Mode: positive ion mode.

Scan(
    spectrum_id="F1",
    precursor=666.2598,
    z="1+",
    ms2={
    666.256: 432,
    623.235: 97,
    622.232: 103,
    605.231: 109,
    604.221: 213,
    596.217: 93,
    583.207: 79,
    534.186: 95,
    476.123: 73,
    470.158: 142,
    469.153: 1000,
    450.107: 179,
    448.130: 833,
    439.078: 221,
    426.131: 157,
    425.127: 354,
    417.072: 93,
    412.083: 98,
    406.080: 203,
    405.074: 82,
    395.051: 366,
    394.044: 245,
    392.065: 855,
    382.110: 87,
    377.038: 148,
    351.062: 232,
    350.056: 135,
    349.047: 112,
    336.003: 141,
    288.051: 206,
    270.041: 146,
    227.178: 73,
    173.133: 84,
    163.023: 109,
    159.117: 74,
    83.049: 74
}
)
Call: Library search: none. Formula: undetermined. Small ions: 173.133 C13H17+, 159.117 C12H15+, 83.049 C5H7O+. tR 309 s.

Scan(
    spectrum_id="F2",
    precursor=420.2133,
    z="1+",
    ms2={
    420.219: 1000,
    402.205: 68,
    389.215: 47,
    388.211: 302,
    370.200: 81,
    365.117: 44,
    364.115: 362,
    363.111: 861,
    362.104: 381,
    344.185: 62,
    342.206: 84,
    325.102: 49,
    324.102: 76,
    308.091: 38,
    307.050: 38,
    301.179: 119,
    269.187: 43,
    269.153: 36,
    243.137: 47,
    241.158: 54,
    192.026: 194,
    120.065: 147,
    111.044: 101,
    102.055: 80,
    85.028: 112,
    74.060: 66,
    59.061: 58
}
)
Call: Ion formula probably C24H31NNaO4+. This scan alone may not settle the call. tR 334 s.

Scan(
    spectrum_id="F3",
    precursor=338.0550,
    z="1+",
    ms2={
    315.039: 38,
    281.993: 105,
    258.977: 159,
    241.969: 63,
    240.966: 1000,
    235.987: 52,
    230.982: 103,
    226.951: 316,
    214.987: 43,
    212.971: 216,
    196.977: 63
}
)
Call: Reads as inorganic or metal-containing ion. (p = 0.80). tR 333 s.

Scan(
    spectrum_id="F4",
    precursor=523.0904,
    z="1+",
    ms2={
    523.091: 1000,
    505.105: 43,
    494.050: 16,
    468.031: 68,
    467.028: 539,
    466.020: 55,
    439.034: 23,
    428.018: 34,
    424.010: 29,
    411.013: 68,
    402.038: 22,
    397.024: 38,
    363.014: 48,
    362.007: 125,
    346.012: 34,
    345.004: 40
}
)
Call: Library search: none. Ranked ion formulas (unconfirmed): C24H19N4O8S+ (score 0.08, explains 83%). Neutral losses: C4H8 to 467.028. tR 324 s.

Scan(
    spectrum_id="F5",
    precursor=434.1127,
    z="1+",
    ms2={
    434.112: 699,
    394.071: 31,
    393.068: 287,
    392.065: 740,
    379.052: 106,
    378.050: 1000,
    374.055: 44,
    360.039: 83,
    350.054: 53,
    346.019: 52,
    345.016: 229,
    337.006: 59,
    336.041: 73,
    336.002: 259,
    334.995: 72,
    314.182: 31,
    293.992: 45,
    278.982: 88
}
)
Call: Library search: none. Formula: undetermined. Neutral losses: C3H6 to 392.065, C4H8 to 378.050. tR 307 s.

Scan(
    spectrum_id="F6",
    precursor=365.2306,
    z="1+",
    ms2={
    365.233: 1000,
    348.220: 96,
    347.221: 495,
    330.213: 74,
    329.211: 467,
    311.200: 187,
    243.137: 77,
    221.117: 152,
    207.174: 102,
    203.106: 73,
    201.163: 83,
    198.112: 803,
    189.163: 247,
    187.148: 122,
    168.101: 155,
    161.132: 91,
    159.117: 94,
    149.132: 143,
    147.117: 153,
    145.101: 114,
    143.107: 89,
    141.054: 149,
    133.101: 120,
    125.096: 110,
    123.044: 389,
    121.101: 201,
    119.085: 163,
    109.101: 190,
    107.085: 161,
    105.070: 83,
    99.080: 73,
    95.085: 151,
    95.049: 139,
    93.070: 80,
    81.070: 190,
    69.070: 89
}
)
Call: Likely formula C21H32O5 ([M+H]+, ion C21H33O5+). (p = 0.91). tR 316 s.
Peaks:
- 69.070 C5H9+
- 81.070 C6H9+
- 93.070 C7H9+
- 95.049 C6H7O+
- 95.085 C7H11+
- 99.080 C6H11O+
- 105.070 C8H9+
- 107.085 C8H11+
- 109.101 C8H13+
- 119.085 C9H11+
- 121.101 C9H13+
- 123.044 C7H7O2+
- 125.096 C8H13O+
- 133.101 C10H13+
- 141.054 C7H9O3+
- 143.107 C8H15O2+
- 145.101 C11H13+
- 147.117 C11H15+
- 149.132 C11H17+
- 159.117 C12H15+
- 161.132 C12H17+
- 187.148 C14H19+ (C7H14O5 lost)
- 189.163 C14H21+ (C7H12O5 lost)
- 201.163 C15H21+ (C6H12O5 lost)
- 203.106 C13H15O2+ (C8H18O3 lost)
- 207.174 C14H23O+ (C7H10O4 lost)
- 221.117 C13H17O3+ (C8H16O2 lost)
- 311.200 C21H27O2+ (3 H2O lost)
- 329.211 C21H29O3+ (2 H2O lost)
- 347.221 C21H31O4+ (H2O lost)
- 365.233 precursor

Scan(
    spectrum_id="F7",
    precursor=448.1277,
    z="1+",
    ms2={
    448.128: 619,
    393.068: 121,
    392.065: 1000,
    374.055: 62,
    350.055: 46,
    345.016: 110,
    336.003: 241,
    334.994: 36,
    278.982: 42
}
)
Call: Reads as metal adduct ion. (p = 0.50). tR 330 s.

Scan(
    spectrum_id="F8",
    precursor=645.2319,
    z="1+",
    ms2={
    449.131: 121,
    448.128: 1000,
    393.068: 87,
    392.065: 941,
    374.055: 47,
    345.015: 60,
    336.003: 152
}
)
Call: Ion formula probably C33H39O13+. The selected precursor is its M+2 isotope peak. tR 323 s.

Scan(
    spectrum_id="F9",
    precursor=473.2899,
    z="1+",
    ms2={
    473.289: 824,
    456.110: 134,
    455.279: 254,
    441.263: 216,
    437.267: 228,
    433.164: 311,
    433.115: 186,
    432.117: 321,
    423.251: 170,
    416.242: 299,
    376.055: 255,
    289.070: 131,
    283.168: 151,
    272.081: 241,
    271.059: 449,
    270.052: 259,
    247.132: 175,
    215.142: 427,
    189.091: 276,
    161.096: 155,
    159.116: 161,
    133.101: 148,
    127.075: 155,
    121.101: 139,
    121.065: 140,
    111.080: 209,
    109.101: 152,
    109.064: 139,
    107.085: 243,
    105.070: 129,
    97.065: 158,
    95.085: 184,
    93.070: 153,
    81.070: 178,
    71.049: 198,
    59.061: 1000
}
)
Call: Ion formula probably C28H41O6+. (p = 0.68). tR 306 s.
Peaks:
- 71.049 C4H7O+
- 81.070 C6H9+
- 93.070 C7H9+
- 95.085 C7H11+
- 97.065 C6H9O+
- 105.070 C8H9+
- 107.085 C8H11+
- 109.064 C7H9O+
- 109.101 C8H13+
- 111.080 C7H11O+
- 121.065 C8H9O+
- 121.101 C9H13+
- 127.075 C7H11O2+
- 133.101 C10H13+
- 159.116 C12H15+
- 161.096 C11H13O+
- 189.091 C12H13O2+
- 215.142 C15H19O+
- 247.132 C15H19O3+
- 283.168 C19H23O2+ (C9H18O4 lost)
- 289.070 C15H13O6+ (C13H28 lost)
- 423.251 C27H35O4+ (CH6O2 lost)
- 437.267 C28H37O4+ (2 H2O lost)
- 441.263 C27H37O5+ (CH4O lost)
- 455.279 C28H39O5+ (H2O lost)
- 473.289 precursor

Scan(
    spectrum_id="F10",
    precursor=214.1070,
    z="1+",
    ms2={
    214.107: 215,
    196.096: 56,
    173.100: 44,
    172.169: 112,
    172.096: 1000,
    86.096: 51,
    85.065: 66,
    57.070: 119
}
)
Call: Likely formula C10H15NO4 ([M+H]+, ion C10H16NO4+). (p = 0.71). tR 317 s.
Peaks:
- 57.070 C4H9+ (C6H7NO4 lost)
- 85.065 C5H9O+ (C5H7NO3 lost)
- 86.096 C5H12N+ (C5H4O4 lost)
- 172.096 C8H14NO3+ (C2H2O lost)
- 196.096 C10H14NO3+ (H2O lost)
- 214.107 precursor

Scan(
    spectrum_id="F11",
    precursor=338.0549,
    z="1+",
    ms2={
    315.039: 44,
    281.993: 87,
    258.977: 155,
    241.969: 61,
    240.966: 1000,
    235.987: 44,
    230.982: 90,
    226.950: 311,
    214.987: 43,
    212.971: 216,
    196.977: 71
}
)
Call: Reads as inorganic or metal-containing ion. (p = 0.80). tR 322 s.

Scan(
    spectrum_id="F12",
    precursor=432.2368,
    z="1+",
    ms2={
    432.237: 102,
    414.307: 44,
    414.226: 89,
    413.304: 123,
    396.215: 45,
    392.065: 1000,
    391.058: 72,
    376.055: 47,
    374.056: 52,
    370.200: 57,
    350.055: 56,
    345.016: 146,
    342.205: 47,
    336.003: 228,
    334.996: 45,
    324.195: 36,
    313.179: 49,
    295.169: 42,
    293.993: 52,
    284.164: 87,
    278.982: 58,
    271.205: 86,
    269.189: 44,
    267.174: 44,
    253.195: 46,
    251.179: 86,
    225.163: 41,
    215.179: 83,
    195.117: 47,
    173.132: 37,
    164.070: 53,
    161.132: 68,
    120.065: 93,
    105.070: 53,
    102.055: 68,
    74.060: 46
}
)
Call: The ion is C24H34NO6+. This scan alone may not settle the call. Much of the strong signal is not assigned to this ion. tR 311 s.

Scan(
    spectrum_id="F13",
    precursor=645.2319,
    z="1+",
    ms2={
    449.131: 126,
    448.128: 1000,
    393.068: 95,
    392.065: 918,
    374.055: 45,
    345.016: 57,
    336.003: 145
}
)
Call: Ion formula probably C33H39O13+. The selected precursor is its M+2 isotope peak. tR 313 s.

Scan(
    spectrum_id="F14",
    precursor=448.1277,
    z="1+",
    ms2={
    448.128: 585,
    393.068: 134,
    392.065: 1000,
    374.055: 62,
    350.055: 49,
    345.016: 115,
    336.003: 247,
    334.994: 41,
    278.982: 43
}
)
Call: Reads as metal adduct ion. (p = 0.50). tR 319 s.

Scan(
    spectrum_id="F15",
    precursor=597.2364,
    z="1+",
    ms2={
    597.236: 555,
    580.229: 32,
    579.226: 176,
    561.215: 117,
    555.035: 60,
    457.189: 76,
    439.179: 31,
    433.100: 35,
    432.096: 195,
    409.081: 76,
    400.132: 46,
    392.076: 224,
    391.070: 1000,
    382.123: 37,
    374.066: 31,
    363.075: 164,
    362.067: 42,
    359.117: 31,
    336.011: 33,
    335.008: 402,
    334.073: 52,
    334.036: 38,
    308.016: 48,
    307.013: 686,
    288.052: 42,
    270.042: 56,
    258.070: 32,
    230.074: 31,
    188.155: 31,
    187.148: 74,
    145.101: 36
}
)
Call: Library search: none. Ranked ion formulas (unconfirmed): C30H37N4O7S+ (score 0.22, explains 97%). Neutral losses: H2O to 579.226, 2 H2O to 561.215. tR 328 s.

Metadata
Sample origin: Alternaria
Mass spectrometer: Q Exactive
Method: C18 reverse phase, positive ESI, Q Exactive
Extract: ethyl acetate
Time: 3 weeks
Material: fungal culture extract
Data set: Chemical and Genetic Fungal Diversity
